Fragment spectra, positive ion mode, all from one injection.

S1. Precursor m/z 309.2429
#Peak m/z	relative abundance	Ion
43.0574	220
55.0552	93	C4H7+
67.0568	298
69.0718	168
71.0887	315
77.0413	261
79.0554	519	C6H7+
81.0333	138	C5H5O+
81.0711	250	C6H9+
83.0495	175	C5H7O+
83.0907	88
91.0561	557
93.0708	657	C7H9+
95.0457	113
95.0846	421	C7H11+
97.0707	340
99.0814	191	C6H11O+
105.0704	147	C8H9+
107.0865	199	C8H11+
109.1017	121	C8H13+
119.0854	200	C9H11+
121.1029	326
131.0889	88
133.1007	221	C10H13+
135.1175	268	C10H15+
137.0993	90
139.1177	114
147.1165	105	C11H15+
151.1115	448	C10H15O+
161.1299	232
163.1129	146	C11H15O+
165.0913	99	C10H13O2+
179.1432	1000	C12H19O+
185.1303	105
274.2589	128
277.2164	383	C18H29O2+ loss of CH4O
Annotation: Tentatively the lipid FA 18:3;O methyl ester (C19H32O3, [M+H]+). RT 7.8 min.

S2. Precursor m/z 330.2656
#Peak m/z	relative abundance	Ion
67.0565	86
77.0393	206	C6H5+
79.0546	122	C6H7+
81.0716	189
83.0864	84	C6H11+
91.0541	262	C7H7+
93.0711	95	C7H9+
95.0856	185	C7H11+
105.0705	964	C8H9+
107.0491	473	C7H7O+
115.0542	134	C9H7+
117.0697	128	C9H9+
119.0503	115	C8H7O+
119.0854	57	C9H11+
121.0311	101
121.0648	388	C8H9O+
121.0996	87
123.0823	58
128.0625	118
131.0508	60
131.0865	181	C10H11+
133.0648	990	C9H9O+
135.0809	78	C9H11O+
145.0658	150	C10H9O+
147.0799	103	C10H11O+
159.0799	231	C11H11O+
161.1273	100
163.0766	1000	C10H11O2+
167.1466	68
177.0912	105	C11H13O2+
189.0922	270
207.1023	151
210.0669	57
214.1780	144
235.0738	121
295.1346	113
Annotation: Tentative composition C18H36NO4+. RT 7.8 min.

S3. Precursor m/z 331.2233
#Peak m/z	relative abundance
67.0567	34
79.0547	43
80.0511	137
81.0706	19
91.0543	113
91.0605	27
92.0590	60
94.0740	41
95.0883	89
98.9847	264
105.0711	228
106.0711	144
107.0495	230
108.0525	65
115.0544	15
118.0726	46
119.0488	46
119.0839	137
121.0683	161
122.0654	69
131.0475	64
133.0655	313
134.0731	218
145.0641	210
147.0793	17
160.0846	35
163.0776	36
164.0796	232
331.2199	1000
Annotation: By mass alone: 105.0711 C8H9+, 91.0543 C7H7+, 81.0706 C6H9+, 79.0547 C6H7+. Ranked ion formulas (unconfirmed): C19H32NaO3+ 0.13. RT 7.8 min.

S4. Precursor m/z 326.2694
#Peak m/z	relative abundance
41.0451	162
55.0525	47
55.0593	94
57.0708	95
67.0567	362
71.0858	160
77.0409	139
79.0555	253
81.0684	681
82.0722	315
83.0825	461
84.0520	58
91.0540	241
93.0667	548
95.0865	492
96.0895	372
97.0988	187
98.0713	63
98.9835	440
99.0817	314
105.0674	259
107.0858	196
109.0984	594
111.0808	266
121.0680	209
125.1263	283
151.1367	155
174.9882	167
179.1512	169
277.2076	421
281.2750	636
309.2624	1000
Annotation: Tentative composition C19H36NO3+. Some main peaks are unassigned, so the spectrum may be mixed. RT 7.8 min.

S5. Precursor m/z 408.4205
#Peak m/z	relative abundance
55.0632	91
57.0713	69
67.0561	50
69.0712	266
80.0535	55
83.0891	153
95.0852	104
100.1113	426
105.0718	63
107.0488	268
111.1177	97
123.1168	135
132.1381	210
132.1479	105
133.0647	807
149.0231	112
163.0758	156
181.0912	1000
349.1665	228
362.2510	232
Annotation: By mass alone: 132.1381 C7H18NO+, 123.1168 C9H15+, 111.1177 C8H15+, 100.1113 C6H14N+, 69.0712 C5H9+, 57.0713 C4H9+. RT 7.8 min.

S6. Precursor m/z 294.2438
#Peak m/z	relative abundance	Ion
67.0553	68	C5H7+
69.0704	56	C5H9+
79.0539	92	C6H7+
81.0343	61	C5H5O+
81.0702	142	C6H9+
83.0491	47	C5H7O+
85.0630	62
91.0549	63	C7H7+
93.0683	76
95.0500	114	C6H7O+
95.0862	84	C7H11+
107.0874	73
111.0825	43
119.0860	42	C9H11+
123.0818	100	C8H11O+
137.0970	177	C9H13O+
151.1107	97	C10H15O+
231.2100	56	C17H27+ loss of CH5NO2
277.2176	1000	C18H29O2+ loss of NH3
294.2428	98	precursor
Annotation: Ion formula C18H32NO2+; adduct and structure open. This scan alone may not settle the call. RT 7.8 min.

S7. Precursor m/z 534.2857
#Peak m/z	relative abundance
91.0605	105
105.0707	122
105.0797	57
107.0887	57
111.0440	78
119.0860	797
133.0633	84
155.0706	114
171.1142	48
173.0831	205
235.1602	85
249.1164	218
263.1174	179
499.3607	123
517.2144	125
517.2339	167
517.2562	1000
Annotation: By mass alone: 119.0860 C9H11+, 105.0707 C8H9+. RT 7.8 min.

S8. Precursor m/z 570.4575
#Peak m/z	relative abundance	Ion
45.0372	100
71.0838	115
85.1013	62	C6H13+
87.0438	52	C4H7O2+
89.0605	244	C4H9O2+
117.0919	40	C6H13O2+
125.1365	42
133.0864	441	C6H13O3+
177.1118	181	C8H17O4+
181.0835	67
221.1423	55
227.1963	75
265.1523	182
315.2946	88
319.2223	155
327.2039	67	C14H31O8+
371.2237	382
553.4038	117
553.4344	1000	C29H61O9+ loss of NH3
553.4673	159
570.4617	750	precursor
Annotation: C29H64NO9+; most likely C29H60O9 as [M+NH4]+. No structure assigned. RT 7.8 min.
Ranked candidates for C29H60O9 [M+NH4]+: CCCCCCCCCCCCCOCCOCCOCCOCCOCCOCCOCCOCCO, p=33%; CC(C)CCCCCCCCCCOCCOCCOCCOCCOCCOCCOCCOCCO, p=7%; something else, p=60%

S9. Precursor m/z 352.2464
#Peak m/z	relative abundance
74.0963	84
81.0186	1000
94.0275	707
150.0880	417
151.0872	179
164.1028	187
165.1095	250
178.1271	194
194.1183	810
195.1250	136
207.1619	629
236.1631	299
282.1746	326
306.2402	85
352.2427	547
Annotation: By mass alone: 74.0963 C4H12N+. Ranked ion formulas (unconfirmed): C20H34NO4+ 0.45. RT 7.9 min.

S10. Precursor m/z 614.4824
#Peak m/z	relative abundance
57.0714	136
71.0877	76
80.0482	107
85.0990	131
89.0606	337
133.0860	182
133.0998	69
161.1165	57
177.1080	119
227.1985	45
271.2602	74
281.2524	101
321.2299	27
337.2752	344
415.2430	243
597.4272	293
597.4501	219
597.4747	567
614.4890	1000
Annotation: Tentative composition C31H68NO10+. RT 7.9 min.

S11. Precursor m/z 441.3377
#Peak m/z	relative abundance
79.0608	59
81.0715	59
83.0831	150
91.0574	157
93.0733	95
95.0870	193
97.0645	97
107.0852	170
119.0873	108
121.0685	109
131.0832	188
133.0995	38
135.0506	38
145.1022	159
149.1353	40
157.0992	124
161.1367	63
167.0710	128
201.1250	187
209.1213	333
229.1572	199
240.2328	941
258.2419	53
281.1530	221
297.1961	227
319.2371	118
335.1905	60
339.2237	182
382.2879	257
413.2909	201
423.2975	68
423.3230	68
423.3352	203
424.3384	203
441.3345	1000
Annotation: Tentative composition C29H45O3+. RT 7.9 min.

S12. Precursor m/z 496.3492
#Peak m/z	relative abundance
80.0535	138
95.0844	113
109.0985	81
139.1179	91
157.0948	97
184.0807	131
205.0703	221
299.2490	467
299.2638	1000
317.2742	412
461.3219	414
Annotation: Ion formula C24H50NO9+; adduct and structure open. This scan alone may not settle the call. RT 7.9 min.

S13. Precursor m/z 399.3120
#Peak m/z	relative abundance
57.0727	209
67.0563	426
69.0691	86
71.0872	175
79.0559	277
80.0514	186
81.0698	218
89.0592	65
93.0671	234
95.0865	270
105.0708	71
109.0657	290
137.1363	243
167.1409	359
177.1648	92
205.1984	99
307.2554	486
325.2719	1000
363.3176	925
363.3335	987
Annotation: Mass differences fit HCl to 363.3335. By mass alone: 109.0657 C7H9O+, 105.0708 C8H9+, 95.0865 C7H11+, 89.0592 C4H9O2+, 81.0698 C6H9+, 69.0691 C5H9+. RT 7.9 min.

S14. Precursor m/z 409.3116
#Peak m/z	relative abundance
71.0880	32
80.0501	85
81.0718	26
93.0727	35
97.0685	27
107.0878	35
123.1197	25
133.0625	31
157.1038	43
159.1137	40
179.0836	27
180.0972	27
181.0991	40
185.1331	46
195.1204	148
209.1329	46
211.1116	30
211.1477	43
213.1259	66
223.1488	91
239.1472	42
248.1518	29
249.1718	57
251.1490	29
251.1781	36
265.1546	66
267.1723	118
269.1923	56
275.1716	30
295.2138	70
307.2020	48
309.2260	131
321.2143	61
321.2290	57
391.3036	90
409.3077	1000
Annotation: Tentative composition C28H41O2+. This scan alone may not settle the call. RT 7.9 min.

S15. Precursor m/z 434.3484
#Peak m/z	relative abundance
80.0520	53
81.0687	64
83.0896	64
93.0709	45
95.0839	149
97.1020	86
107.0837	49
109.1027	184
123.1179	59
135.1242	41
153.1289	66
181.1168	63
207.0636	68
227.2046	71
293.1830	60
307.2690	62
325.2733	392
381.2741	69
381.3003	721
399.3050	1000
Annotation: Tentative composition C23H48NO6+. Another ion of the same compound would help confirm this. RT 7.9 min.

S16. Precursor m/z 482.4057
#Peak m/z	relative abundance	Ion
45.0374	69
57.0723	63
71.0872	135
85.1023	84	C6H13+
89.0599	237
127.1499	56
133.0865	233
177.1109	159
185.1409	72
221.1385	58
283.1753	257	C12H27O7+
465.3809	1000	C25H53O7+ loss of NH3
482.4023	354	precursor
Annotation: C25H56NO7+; most likely C25H52O7 as [M+NH4]+. No structure assigned. RT 7.9 min.
Ranked candidates for C25H52O7 [M+NH4]+: CCCCCCCCCCCCCOCCOCCOCCOCCOCCOCCO, p=33%; CC(C)CCCCCCCCCCOCCOCCOCCOCCOCCOCCO, p=15%; something else, p=52%

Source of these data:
Acquired on: TripleTOF 5600
Study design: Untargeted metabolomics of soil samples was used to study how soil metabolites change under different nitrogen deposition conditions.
Sample: run type: pooled QC; method: positive mode, TripleTOF 5600
Data set: Nitrogen deposition soil samples
